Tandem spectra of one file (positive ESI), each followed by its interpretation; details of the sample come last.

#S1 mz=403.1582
1) 97.990(22)
2) 147.045(26)
3) 149.058(74)
4) 209.081(47) (C11H13O4+)
5) 227.125(999) (C10H20NaO4+)
6) 228.129(105)
7) 255.100(43)
8) 403.158(334) (C16H28NaO10+ (precursor))
Interpretation: Tentative composition C16H28NaO10+. (p = 0.72). Observed at 2.3 min.

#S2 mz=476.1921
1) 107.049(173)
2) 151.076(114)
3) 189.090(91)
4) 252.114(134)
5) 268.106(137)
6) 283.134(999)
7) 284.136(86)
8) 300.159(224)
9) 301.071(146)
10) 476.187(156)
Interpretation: Losses from the precursor: C6H8O6 to 300.159. Low-mass fragments fit 107.049 C7H7O+. Observed at 2.7 min.

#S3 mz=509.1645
1) 136.920(27)
2) 198.085(30)
3) 214.988(27)
4) 233.150(32)
5) 275.125(32)
6) 331.188(66) (C18H28NaO4+)
7) 333.088(38)
8) 333.131(999) (C16H22NaO6+)
9) 334.135(259)
10) 509.171(316)
Interpretation: Tentative composition C22H30NaO12+. (p = 0.67). Observed at 3.6 min.

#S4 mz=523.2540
1) 141.018(347) (C6H5O4+)
2) 145.100(103) (C11H13+)
3) 163.111(205) (C11H15O+)
4) 269.197(111)
5) 287.198(208) (C17H28NaO2+)
6) 311.196(104)
7) 329.213(182)
8) 347.221(999) (C21H31O4+)
9) 348.224(189)
10) 349.237(661) (C21H33O4+)
Interpretation: Tentative composition C25H40NaO10+. A better scan would help confirm this. (p = 0.51). Observed at 3.9 min.

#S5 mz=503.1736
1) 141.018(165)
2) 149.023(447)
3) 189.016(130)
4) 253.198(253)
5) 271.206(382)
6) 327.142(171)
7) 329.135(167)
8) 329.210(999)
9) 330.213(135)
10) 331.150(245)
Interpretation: Losses from the precursor: C6H8O6 to 327.142. Low-mass fragments fit 141.018 C6H5O4+. Observed at 4.5 min.

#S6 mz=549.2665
1) 299.235(104) (C21H31O+)
2) 335.255(59) (C19H36NaO3+)
3) 371.222(51) (C23H31O4+)
4) 373.239(133)
5) 374.235(45)
6) 375.147(135)
7) 375.250(999)
8) 376.249(100)
9) 489.244(64) (C25H38NaO8+)
10) 547.365(45)
Interpretation: C27H42NaO10+; most likely C27H42O10 as [M+Na]+. No structure assigned. Class: Steroids and steroid derivatives. A better scan would help confirm this. (p = 0.92). Observed at 4.5 min.

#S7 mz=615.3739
1) 227.177(90)
2) 253.193(90)
3) 349.289(130)
4) 367.302(180)
5) 368.303(119)
6) 385.310(999) (C26H41O2+)
7) 386.317(357) (C26H42O2+•)
8) 403.324(134)
9) 557.269(160)
10) 613.296(126)
Interpretation: C32H55O11+; most likely C32H54O11 as [M+H]+. No structure assigned. Class: Steroids and steroid derivatives. A better scan would help confirm this. (p = 0.87). Observed at 4.7 min.

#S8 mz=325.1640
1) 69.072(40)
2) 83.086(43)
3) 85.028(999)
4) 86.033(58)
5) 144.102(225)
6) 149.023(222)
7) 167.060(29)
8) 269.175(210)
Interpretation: Low-mass fragments fit 144.102 C7H14NO2+, 85.028 C4H5O2+. Observed at 4.9 min.

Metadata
Organism or sample type: Homo sapiens
MS platform: maXis
Sample: method: C18 RP-UHPLC, positive, Bruker maXis Impact; treatment: after probiotic supplement; material: urine; clinical group: pregnant
Dataset: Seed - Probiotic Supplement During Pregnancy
